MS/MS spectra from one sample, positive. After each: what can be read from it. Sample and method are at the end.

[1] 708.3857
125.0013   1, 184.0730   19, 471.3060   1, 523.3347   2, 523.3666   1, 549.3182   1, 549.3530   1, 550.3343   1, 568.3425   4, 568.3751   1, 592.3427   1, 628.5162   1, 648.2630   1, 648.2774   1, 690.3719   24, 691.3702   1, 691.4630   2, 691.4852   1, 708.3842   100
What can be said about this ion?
Ranked ion formulas (unconfirmed): C37H59NO10P+, score 0.55; C42H55NNaO7+, score 0.12. The first would be C37H58NO10P as [M+H]+. If C37H59NO10P+: assigned ions: 690.3719 C37H57NO9P+, 568.3425 C30H51NO7P+, 523.3347 C33H48O3P+, 184.0730 C5H15NO4P+. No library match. RT = 1.1 min

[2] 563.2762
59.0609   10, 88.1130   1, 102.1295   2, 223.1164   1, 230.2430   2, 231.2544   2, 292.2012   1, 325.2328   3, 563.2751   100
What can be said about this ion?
Small ions: 88.1130 C5H14N+, 59.0609 C2H7N2+. No confident formula. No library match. RT = 1.0 min

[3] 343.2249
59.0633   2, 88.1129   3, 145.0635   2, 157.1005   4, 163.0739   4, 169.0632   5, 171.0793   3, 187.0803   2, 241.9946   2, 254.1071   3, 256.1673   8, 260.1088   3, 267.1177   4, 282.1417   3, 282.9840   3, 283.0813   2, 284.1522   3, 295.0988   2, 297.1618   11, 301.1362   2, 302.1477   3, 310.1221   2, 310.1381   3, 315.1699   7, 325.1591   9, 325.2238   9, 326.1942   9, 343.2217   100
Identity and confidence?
Neutral losses: C3H9N to 284.1522. Small ions: 88.1129 C5H14N+. No confident formula. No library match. RT = 1.2 min

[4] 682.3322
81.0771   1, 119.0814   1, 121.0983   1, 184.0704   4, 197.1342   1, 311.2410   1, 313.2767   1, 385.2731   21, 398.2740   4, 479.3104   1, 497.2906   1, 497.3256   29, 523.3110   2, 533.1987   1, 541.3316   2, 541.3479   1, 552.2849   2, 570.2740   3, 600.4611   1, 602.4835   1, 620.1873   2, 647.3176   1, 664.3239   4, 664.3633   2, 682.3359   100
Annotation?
Neutral losses: H2O to 664.3239. Ranked ion formulas (unconfirmed): C39H47F3NO6+, score 0.82; C36H48N3O10+, score 0.18. If C39H47F3NO6+: fragments: 664.3239 C39H45F3NO5+, 647.3176 C39H45F2O6+, 398.2740 C19H38F2NO5+, 311.2410 C16H33F2O3+. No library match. RT = 0.9 min

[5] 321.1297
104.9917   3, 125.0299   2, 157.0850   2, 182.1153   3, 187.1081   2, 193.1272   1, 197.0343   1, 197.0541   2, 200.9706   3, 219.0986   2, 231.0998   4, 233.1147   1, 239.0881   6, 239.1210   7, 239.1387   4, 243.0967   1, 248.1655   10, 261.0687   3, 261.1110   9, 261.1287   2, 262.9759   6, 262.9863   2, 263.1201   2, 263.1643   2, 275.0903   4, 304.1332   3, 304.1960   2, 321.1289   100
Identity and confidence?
Tentative composition C15H22NaO6+. RT = 0.4 min

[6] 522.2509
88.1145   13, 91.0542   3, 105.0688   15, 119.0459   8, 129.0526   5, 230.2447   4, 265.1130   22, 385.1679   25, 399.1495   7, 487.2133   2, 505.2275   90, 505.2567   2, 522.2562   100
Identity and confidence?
Neutral losses: NH3 to 505.2275. No confident formula. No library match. RT = 0.9 min

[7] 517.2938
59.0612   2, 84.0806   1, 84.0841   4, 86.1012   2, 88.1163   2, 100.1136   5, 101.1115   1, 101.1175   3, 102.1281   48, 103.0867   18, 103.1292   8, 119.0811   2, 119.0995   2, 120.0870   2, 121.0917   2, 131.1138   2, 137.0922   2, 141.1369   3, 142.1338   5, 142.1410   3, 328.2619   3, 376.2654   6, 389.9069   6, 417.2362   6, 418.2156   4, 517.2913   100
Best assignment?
Small ions: 103.0867 C4H11N2O+, 102.1281 C6H16N+. No confident formula. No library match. RT = 0.6 min

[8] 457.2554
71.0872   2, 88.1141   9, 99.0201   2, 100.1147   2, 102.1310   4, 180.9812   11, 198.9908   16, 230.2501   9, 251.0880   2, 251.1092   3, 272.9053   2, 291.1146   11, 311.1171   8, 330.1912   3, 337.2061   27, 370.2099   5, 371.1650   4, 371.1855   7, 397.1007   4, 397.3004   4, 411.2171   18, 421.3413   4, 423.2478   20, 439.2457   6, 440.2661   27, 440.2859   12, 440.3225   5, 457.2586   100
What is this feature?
Neutral losses: H2O to 439.2457, C2H6O to 411.2171. No confident formula. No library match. RT = 0.9 min

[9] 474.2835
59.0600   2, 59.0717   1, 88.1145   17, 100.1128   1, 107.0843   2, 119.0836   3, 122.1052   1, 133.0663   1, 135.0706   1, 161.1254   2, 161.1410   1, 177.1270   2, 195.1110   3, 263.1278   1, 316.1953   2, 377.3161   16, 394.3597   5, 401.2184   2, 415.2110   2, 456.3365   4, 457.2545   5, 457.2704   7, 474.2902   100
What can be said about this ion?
Neutral losses: C3H9N to 415.2110. Small ions: 100.1128 C6H14N+, 59.0600 C2H7N2+. No confident formula. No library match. RT = 1.0 min

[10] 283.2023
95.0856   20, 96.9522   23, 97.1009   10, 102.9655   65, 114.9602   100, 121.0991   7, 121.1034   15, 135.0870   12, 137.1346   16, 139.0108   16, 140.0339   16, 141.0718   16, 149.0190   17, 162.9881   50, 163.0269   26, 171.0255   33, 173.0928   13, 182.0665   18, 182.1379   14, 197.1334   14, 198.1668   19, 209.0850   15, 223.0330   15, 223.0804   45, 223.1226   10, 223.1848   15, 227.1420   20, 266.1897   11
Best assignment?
Neutral losses: C4H8 to 227.1420. Small ions: 140.0339 C6H6NO3+, 97.1009 C7H13+, 95.0856 C7H11+. No confident formula. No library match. RT = 1.0 min

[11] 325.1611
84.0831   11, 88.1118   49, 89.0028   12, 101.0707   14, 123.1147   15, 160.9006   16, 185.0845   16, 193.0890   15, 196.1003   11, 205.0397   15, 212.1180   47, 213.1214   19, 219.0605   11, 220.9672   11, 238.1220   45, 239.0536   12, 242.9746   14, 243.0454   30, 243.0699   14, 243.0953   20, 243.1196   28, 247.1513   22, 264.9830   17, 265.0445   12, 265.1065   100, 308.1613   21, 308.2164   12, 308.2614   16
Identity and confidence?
Small ions: 101.0707 C4H9N2O+, 88.1118 C5H14N+. No confident formula. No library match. RT = 0.4 min

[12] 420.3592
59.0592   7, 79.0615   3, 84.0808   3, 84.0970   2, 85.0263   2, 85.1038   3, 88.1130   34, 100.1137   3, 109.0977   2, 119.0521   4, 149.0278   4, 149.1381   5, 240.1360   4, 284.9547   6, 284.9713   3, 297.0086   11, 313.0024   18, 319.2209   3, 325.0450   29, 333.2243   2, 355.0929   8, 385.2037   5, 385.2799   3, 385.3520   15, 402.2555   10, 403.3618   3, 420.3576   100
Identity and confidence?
Small ions: 88.1130 C5H14N+, 84.0808 C5H10N+. No confident formula. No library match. RT = 0.9 min

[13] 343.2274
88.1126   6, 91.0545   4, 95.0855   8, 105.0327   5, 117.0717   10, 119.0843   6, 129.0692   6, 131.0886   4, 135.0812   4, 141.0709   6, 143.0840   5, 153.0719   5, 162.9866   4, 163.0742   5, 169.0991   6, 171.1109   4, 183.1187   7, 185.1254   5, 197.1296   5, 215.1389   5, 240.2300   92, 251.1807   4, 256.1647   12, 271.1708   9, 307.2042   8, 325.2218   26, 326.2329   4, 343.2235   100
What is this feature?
Small ions: 141.0709 C11H9+, 95.0855 C7H11+, 88.1126 C5H14N+. No confident formula. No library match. RT = 0.7 min

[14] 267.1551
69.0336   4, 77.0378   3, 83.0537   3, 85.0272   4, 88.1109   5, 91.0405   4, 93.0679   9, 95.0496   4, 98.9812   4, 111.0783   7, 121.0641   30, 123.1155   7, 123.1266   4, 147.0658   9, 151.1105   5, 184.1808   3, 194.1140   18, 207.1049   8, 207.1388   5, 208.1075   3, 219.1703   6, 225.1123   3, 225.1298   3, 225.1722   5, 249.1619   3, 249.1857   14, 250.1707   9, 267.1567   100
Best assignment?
No confident formula. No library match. RT = 0.4 min

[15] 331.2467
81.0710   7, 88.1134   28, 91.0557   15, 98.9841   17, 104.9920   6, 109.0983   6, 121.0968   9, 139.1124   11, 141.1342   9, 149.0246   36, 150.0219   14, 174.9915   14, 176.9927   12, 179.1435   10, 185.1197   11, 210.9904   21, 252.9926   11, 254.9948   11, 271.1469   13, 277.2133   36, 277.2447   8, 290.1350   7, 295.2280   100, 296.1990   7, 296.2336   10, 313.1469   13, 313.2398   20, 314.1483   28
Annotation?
Ion C18H35O5+, likely [M+H]+ of C18H34O5; structure open. RT = 0.5 min

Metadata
Organism or sample type: Mus musculus
Health: diabetic
Material: retina
Genotype: db/db
Enos background: +/+
Dataset: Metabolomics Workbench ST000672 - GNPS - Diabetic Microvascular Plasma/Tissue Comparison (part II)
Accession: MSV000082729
